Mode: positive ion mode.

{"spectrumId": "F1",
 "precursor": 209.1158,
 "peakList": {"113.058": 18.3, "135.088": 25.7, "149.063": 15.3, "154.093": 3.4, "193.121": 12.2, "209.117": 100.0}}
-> Best ion formula, uncertain: C12H17O3+. May be an in-source fragment. RT 229 s.

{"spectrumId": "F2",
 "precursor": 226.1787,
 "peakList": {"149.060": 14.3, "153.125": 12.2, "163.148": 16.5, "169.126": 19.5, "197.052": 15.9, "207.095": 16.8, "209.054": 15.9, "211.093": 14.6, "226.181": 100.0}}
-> Best ion formula, uncertain: C13H24NO2+. This scan alone may not settle the call. RT 244 s.

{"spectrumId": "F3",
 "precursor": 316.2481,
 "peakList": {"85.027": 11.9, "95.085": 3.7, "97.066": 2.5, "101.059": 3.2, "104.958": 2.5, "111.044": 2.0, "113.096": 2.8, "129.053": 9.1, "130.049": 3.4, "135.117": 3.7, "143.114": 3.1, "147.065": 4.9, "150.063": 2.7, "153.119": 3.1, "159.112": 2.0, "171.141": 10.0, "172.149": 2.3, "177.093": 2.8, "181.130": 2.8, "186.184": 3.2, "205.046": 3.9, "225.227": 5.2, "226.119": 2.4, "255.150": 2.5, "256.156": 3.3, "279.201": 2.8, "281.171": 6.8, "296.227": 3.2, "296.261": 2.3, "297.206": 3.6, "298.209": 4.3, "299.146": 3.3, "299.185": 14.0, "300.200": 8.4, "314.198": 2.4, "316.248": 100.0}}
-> Best ion formula, uncertain: C17H34NO4+. This scan alone may not settle the call. RT 272 s.

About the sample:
Organism or sample type: Homo sapiens
Acquired on: maXis
Preparation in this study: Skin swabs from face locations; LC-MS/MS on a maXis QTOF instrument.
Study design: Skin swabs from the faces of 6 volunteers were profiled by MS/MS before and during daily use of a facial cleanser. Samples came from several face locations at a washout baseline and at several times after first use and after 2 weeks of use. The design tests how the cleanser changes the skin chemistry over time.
Treatment: Colgate facial cleanser
Material: facial skin swab
Time: day 14, 0 hours after use
Data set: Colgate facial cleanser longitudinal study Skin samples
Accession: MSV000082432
